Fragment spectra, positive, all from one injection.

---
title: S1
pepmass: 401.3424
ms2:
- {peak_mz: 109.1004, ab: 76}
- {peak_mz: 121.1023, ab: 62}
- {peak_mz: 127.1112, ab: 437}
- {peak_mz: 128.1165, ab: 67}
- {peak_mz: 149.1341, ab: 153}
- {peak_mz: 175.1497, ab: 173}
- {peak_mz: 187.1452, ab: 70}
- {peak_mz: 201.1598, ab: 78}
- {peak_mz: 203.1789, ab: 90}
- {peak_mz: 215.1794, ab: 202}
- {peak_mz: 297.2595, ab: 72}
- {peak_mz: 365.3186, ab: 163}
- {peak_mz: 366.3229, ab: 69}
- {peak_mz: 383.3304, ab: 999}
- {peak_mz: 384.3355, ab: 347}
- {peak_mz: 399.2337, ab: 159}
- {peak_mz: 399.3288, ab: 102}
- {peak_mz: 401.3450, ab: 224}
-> Tentatively 24-oxocholesterol (LMST01010133), CC(C)C(=O)CCC(C)C1CCC2C3CC=C4CC(O)CCC4(C)C3CCC12C or a related isomer (C27H44O2, [M+H]+). Class: Steroids and steroid derivatives. Retention time: 316 s.
Candidates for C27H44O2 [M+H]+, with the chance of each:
24-oxocholesterol (LMST01010133), CC(C)C(=O)CCC(C)C1CCC2C3CC=C4CC(O)CCC4(C)C3CCC12C (26%)
not listed (74%)
Annotated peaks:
m/z 109.1004 C8H13+
m/z 127.1112 C8H15O+
m/z 203.1789 C15H23+
m/z 215.1794 C16H23+
m/z 365.3186 C27H41+
m/z 383.3304 C27H43O+
m/z 401.3450 precursor

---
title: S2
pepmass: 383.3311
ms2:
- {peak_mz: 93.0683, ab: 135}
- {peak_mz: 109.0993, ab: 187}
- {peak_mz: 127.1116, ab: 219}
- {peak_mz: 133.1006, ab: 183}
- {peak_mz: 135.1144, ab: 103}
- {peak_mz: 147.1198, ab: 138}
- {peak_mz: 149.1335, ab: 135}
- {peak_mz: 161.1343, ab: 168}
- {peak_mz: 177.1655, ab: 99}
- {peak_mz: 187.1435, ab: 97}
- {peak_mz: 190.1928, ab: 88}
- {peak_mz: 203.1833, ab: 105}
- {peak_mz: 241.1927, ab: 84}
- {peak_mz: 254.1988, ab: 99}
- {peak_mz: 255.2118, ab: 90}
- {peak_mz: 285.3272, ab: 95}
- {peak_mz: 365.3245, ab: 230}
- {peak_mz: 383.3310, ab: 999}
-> Best ion formula, uncertain: C27H43O+. Retention time: 316 s.

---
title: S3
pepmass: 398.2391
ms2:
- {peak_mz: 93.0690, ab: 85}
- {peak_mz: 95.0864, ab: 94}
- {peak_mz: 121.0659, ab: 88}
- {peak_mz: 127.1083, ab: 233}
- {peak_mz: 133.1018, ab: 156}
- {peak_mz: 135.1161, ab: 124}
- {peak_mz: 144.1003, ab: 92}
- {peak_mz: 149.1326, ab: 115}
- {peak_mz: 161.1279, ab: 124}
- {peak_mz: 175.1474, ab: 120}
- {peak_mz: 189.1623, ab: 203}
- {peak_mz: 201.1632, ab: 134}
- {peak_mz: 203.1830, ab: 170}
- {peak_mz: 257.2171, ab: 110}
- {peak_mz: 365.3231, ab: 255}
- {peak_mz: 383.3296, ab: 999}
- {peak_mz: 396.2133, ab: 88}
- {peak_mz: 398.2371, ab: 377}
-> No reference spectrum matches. Formula: undetermined. By mass alone: 149.1326 C11H17+, 135.1161 C10H15+, 133.1018 C10H13+, 93.0690 C7H9+. Retention time: 317 s.

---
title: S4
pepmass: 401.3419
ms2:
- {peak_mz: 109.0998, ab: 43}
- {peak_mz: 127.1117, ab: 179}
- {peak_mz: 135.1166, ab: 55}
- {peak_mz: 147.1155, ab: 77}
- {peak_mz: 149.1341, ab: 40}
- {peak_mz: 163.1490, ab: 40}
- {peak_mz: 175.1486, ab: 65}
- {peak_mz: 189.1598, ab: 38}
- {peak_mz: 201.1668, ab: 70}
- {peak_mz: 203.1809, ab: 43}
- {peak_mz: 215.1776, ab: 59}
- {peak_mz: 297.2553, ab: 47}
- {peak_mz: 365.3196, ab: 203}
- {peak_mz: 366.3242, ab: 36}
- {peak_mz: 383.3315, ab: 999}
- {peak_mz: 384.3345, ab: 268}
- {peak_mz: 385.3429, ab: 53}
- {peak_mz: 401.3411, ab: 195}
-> Tentatively 24-oxocholesterol (LMST01010133), CC(C)C(=O)CCC(C)C1CCC2C3CC=C4CC(O)CCC4(C)C3CCC12C or a related isomer (C27H44O2, [M+H]+). Class: Steroids and steroid derivatives. Retention time: 317 s.
Candidates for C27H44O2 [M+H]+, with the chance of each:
24-oxocholesterol (LMST01010133), CC(C)C(=O)CCC(C)C1CCC2C3CC=C4CC(O)CCC4(C)C3CCC12C (27%)
not listed (73%)
Annotated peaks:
m/z 127.1117 C8H15O+
m/z 135.1166 C10H15+
m/z 147.1155 C11H15+
m/z 175.1486 C13H19+
m/z 215.1776 C16H23+
m/z 297.2553 C22H33+
m/z 365.3196 C27H41+
m/z 383.3315 C27H43O+
m/z 401.3411 precursor

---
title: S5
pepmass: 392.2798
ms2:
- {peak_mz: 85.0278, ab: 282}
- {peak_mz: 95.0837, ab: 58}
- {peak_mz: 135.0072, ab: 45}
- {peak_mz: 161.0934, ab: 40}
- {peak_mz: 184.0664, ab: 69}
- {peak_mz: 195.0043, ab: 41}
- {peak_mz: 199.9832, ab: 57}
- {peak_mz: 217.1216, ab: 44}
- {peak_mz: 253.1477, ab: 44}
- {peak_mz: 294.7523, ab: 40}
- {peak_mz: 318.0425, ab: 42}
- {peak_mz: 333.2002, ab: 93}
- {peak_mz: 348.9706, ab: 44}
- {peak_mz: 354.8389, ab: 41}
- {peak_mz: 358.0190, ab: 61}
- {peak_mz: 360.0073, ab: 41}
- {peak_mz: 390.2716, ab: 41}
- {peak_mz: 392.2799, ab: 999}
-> Best ion formula, uncertain: C23H38NO4+. Retention time: 320 s.

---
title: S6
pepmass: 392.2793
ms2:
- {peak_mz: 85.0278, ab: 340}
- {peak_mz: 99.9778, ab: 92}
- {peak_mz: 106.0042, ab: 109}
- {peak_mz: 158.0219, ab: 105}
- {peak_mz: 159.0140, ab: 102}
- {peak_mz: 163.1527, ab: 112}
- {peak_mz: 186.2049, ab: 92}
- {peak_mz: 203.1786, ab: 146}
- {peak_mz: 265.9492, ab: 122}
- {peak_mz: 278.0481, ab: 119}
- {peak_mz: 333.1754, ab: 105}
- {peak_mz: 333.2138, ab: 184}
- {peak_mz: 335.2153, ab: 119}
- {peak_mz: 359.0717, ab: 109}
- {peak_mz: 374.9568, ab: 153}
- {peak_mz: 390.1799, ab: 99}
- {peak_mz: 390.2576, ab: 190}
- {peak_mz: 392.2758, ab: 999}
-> Best ion formula, uncertain: C23H38NO4+. Retention time: 323 s.

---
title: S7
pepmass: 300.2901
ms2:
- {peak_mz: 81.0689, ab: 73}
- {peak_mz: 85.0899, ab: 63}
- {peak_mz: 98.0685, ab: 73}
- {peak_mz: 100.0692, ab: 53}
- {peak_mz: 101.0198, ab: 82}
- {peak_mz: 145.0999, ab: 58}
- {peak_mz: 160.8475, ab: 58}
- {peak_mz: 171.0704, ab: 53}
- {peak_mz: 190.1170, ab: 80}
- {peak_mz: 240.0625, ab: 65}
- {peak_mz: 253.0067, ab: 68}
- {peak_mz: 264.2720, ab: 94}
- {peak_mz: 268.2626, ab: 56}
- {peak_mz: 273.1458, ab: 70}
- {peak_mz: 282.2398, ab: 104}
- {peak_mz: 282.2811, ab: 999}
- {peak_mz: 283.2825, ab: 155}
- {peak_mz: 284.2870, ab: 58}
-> Composition C18H38NO2+; not identified further. Retention time: 325 s.

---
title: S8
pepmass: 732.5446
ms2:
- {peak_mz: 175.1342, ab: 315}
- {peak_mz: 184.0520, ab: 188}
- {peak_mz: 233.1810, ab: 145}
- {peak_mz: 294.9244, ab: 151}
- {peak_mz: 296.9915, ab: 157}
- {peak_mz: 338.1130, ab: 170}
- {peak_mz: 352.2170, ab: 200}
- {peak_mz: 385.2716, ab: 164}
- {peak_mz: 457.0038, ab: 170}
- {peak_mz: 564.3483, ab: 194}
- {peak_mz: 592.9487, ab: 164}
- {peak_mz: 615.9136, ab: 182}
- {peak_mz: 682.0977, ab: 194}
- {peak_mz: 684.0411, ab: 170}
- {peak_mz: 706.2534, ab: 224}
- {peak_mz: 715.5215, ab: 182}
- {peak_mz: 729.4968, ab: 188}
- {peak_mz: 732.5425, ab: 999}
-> Best ion formula, uncertain: C36H78NO13+. A better scan would help confirm this. Retention time: 327 s.

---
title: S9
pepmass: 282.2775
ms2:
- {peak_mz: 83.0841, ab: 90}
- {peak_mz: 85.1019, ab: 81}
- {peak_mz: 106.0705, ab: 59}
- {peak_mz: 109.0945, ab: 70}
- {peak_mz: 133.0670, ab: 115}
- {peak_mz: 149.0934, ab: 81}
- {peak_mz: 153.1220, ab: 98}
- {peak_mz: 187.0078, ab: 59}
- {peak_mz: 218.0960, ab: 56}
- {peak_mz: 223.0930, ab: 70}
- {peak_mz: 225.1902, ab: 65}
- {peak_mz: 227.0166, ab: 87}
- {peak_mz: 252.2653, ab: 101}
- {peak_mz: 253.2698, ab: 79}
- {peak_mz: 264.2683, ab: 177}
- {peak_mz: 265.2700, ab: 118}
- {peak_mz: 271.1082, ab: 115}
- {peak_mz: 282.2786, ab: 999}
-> Best ion formula, uncertain: C18H36NO+. A better scan would help confirm this. Retention time: 333 s.

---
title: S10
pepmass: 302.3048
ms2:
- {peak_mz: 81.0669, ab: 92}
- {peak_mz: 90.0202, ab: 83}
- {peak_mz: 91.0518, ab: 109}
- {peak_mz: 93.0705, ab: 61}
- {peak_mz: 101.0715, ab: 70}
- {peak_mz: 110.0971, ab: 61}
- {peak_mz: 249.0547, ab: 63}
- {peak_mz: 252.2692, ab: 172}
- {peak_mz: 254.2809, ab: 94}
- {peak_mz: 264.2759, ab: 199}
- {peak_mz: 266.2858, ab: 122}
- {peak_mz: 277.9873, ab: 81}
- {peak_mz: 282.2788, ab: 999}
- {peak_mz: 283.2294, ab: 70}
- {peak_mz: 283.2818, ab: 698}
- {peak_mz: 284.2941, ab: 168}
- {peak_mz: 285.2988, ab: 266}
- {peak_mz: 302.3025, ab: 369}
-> Composition C18H40NO2+; not identified further. A better scan would help confirm this. Retention time: 334 s.

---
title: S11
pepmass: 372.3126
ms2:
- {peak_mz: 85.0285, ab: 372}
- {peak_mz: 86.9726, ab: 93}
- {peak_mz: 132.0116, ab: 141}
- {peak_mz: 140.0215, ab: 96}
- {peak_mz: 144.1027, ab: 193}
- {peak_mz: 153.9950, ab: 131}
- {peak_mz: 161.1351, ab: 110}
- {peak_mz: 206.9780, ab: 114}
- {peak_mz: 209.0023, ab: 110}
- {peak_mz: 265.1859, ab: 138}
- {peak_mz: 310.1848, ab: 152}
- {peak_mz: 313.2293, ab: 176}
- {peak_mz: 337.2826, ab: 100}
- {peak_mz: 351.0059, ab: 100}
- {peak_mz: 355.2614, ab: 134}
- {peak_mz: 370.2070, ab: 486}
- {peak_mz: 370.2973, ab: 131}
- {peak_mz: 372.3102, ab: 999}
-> Composition C21H42NO4+; not identified further. A better scan would help confirm this. Retention time: 335 s.

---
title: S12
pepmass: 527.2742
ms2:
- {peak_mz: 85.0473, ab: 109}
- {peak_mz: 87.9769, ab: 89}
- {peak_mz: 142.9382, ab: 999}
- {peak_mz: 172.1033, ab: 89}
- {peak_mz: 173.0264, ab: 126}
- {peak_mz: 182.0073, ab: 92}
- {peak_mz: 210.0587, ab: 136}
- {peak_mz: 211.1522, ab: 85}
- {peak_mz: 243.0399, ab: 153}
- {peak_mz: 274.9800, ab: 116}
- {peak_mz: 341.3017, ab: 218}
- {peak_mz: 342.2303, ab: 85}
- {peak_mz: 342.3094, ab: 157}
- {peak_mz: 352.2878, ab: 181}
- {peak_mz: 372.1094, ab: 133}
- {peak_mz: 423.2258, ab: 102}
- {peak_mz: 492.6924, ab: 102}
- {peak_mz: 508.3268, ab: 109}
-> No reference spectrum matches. Formula: undetermined. Retention time: 335 s.

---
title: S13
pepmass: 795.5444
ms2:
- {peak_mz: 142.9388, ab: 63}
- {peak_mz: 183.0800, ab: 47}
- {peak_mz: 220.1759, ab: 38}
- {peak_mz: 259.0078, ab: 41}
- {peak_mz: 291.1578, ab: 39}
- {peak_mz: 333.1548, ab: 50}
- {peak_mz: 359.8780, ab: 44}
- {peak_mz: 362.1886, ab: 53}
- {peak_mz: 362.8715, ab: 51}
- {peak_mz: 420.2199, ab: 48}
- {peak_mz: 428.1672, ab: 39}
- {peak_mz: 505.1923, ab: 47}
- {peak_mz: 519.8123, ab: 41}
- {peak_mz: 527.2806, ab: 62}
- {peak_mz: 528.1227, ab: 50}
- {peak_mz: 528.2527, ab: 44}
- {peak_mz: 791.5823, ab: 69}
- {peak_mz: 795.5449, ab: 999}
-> Best ion formula, uncertain: C39H80NaO14+. This ion alone may not settle the call. Retention time: 340 s.

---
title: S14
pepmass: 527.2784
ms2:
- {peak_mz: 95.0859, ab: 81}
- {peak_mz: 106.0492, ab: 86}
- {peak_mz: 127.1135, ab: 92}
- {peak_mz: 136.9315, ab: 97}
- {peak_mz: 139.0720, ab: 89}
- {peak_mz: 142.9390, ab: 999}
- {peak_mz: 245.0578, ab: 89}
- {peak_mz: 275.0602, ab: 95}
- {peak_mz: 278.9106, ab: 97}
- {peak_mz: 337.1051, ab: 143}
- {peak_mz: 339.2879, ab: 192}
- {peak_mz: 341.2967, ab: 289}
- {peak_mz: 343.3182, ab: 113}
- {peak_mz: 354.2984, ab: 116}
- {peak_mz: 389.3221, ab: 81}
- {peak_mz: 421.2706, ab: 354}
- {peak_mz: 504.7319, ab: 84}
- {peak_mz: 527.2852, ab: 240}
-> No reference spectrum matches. Formula: undetermined. By mass alone: 106.0492 C3H8NO3+, 95.0859 C7H11+. Retention time: 344 s.

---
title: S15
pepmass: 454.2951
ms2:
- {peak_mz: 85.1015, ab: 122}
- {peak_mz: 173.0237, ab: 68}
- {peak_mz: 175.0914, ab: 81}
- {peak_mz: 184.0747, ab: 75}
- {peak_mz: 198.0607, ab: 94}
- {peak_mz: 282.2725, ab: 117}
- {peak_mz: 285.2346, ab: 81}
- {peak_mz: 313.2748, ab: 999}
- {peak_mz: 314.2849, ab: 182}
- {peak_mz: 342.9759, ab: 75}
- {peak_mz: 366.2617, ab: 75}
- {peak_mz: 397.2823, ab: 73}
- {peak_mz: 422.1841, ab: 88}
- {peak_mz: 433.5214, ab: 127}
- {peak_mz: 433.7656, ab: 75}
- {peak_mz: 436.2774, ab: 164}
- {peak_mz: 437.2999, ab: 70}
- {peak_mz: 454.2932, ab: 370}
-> Composition C21H45NO7P+; not identified further. Class: Glycerophospholipids. A better scan would help confirm this. Retention time: 355 s.
Annotated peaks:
m/z 85.1015 C6H13+
m/z 184.0747 C12H10NO+
m/z 313.2748 C19H37O3+
m/z 366.2617 C21H36NO4+
m/z 454.2932 precursor

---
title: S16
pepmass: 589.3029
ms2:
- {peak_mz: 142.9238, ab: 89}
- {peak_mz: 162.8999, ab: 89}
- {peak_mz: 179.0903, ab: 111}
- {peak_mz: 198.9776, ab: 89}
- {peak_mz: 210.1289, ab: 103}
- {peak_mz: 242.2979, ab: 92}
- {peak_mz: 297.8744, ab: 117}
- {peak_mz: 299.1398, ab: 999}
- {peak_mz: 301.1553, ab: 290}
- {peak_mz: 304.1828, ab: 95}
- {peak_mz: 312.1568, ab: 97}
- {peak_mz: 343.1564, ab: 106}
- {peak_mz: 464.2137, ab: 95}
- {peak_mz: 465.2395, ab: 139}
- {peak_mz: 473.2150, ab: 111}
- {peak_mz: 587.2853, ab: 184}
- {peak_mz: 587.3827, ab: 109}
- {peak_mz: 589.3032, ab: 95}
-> Ion C33H41N4O6+, likely [M+H]+ of C33H40N4O6; structure open. Class: Tetrapyrroles and derivatives. A better scan would help confirm this. Retention time: 355 s.
Candidates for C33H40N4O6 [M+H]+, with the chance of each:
C=CC1=C(C)C(CC2=NC(=Cc3[nH]c(CC4NC(=O)C(C)=C4CC)c(C)c3CCC(=O)O)C(CCC(=O)O)=C2C)NC1=O (33%)
not listed (67%)
Annotated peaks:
m/z 179.0903 C7H15O5+
m/z 299.1398 C17H19N2O3+
m/z 301.1553 C17H21N2O3+
m/z 473.2150 C27H29N4O4+
m/z 589.3032 precursor

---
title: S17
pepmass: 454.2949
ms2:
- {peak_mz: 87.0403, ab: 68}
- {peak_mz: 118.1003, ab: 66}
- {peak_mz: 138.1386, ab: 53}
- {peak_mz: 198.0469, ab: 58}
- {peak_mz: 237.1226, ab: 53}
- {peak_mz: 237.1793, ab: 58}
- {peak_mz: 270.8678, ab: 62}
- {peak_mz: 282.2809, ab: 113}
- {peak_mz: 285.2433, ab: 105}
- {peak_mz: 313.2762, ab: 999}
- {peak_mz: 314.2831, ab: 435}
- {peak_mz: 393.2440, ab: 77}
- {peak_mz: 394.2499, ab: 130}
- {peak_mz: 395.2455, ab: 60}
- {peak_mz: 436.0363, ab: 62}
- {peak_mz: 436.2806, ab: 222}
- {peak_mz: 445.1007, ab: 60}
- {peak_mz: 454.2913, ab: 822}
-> Best ion formula, uncertain: C21H45NO7P+. Retention time: 357 s.

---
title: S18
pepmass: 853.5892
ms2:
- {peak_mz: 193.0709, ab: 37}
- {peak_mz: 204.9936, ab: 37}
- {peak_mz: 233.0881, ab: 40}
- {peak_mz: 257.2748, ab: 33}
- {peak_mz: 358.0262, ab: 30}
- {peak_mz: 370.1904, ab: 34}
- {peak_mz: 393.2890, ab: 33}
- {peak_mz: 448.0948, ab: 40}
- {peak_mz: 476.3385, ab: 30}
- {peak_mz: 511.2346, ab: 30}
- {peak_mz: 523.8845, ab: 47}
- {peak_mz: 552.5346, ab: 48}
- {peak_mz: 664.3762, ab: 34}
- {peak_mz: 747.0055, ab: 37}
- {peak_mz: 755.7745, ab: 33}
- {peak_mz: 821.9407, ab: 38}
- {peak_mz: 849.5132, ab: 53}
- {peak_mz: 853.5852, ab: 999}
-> Best ion formula, uncertain: C42H86NaO15+. This ion alone may not settle the call. Retention time: 357 s.

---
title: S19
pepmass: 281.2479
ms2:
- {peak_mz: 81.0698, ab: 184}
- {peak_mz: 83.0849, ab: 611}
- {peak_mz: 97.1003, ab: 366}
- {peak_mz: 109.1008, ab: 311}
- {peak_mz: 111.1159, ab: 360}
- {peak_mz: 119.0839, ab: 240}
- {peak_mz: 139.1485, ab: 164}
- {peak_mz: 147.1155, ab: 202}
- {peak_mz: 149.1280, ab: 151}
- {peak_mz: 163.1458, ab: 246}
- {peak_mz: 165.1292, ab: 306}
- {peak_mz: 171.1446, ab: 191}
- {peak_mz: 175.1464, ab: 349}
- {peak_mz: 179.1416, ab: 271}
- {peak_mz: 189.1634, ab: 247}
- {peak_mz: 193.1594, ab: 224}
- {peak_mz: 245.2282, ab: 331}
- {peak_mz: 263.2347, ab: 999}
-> Ion C18H33O2+, likely [M+H]+ of C18H32O2; structure open. Class: Fatty Acyls. Retention time: 357 s.
Annotated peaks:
m/z 81.0698 C6H9+
m/z 83.0849 C6H11+
m/z 97.1003 C7H13+
m/z 109.1008 C8H13+
m/z 111.1159 C8H15+
m/z 139.1485 C10H19+
m/z 147.1155 C11H15+
m/z 179.1416 C12H19O+
m/z 193.1594 C13H21O+
m/z 263.2347 C18H31O+

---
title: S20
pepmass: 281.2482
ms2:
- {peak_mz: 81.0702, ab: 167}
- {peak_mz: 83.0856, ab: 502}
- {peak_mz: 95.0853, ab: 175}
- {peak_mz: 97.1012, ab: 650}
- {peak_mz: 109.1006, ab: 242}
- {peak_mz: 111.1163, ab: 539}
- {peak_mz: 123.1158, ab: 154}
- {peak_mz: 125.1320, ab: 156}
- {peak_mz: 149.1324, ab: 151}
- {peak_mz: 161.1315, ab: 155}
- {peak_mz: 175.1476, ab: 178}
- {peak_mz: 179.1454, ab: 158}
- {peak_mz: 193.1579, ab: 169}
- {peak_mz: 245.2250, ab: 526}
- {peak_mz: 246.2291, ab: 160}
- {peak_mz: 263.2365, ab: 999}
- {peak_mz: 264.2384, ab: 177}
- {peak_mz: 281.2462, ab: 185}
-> Ion C18H33O2+, likely [M+H]+ of C18H32O2; structure open. Class: Fatty Acyls. Retention time: 360 s.
Annotated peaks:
m/z 81.0702 C6H9+
m/z 83.0856 C6H11+
m/z 95.0853 C7H11+
m/z 97.1012 C7H13+
m/z 109.1006 C8H13+
m/z 111.1163 C8H15+
m/z 123.1158 C9H15+
m/z 125.1320 C9H17+
m/z 149.1324 C11H17+
m/z 193.1579 C13H21O+
m/z 245.2250 C18H29+
m/z 263.2365 C18H31O+
m/z 281.2462 precursor

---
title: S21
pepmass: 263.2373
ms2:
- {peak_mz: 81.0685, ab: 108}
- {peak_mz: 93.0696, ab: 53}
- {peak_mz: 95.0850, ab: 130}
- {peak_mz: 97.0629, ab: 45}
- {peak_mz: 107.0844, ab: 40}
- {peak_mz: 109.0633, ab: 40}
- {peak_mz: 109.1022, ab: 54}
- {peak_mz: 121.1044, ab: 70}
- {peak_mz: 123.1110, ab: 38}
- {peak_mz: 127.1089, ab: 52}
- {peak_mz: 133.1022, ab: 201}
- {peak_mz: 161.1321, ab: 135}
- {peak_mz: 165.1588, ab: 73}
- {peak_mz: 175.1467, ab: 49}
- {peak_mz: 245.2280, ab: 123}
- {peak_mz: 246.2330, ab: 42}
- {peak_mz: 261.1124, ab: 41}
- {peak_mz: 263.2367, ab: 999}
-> Composition C18H31O+; not identified further. Retention time: 360 s.

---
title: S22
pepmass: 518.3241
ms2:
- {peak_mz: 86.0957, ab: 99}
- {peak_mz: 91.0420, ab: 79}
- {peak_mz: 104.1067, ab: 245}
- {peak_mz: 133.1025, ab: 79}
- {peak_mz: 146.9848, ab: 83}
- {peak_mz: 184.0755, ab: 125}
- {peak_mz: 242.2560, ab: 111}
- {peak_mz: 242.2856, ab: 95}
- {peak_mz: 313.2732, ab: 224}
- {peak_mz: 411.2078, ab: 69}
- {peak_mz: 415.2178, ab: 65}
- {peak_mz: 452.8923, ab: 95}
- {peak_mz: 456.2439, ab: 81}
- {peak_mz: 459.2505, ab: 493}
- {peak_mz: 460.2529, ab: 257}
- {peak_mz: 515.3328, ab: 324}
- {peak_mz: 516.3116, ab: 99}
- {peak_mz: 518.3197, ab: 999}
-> Composition C24H50NNaO7P+; not identified further. A better scan would help confirm this. Retention time: 365 s.

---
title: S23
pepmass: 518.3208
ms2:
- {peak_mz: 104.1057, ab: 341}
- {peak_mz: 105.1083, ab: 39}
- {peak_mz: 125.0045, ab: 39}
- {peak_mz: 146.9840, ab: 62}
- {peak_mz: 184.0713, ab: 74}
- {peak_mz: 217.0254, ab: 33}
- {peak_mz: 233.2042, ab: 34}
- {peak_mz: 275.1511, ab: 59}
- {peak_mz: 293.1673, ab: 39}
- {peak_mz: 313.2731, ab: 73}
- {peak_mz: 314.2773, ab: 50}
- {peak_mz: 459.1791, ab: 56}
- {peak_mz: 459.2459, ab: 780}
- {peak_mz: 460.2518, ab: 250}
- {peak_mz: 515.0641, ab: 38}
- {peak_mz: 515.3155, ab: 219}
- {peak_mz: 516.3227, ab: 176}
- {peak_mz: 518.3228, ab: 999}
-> Composition C24H50NNaO7P+; not identified further. A better scan would help confirm this. Retention time: 367 s.

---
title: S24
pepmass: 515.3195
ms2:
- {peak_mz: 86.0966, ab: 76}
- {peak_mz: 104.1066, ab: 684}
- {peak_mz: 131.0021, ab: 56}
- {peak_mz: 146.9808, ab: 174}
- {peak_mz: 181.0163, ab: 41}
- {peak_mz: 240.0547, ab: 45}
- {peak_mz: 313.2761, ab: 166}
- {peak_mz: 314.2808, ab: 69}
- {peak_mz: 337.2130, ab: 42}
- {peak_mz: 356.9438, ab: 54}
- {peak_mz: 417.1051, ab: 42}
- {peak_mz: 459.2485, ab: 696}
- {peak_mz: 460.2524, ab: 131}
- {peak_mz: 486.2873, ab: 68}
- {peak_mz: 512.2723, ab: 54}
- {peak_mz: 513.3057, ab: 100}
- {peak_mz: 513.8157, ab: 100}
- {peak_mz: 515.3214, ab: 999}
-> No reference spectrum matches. Formula: undetermined. By mass alone: 104.1066 C5H14NO+, 86.0966 C5H12N+. Commonly read as 104.1066 (choline), though other structures fit. Retention time: 368 s.

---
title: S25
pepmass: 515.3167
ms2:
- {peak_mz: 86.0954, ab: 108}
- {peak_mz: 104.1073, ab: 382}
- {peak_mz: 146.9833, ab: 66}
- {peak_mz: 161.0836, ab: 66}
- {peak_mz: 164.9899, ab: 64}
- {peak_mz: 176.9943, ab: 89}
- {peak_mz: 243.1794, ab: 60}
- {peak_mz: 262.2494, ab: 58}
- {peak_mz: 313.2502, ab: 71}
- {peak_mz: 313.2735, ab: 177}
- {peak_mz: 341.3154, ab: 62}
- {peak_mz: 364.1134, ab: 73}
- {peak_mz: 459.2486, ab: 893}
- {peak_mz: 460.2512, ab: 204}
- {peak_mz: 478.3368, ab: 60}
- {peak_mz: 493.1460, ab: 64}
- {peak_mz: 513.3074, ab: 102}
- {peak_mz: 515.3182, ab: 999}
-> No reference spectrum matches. Formula: undetermined. By mass alone: 104.1073 C5H14NO+, 86.0954 C5H12N+. Commonly read as 104.1073 (choline), though other structures fit. Retention time: 369 s.

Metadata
Source: Homo sapiens
Acquired on: impact
Time: day 2
Extract: ethanol-water (9:1)
Clinical group: healthy
Method: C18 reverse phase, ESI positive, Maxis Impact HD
Material: feces
Project: Malawi Legume Study
Tags: Stool, metabolomics
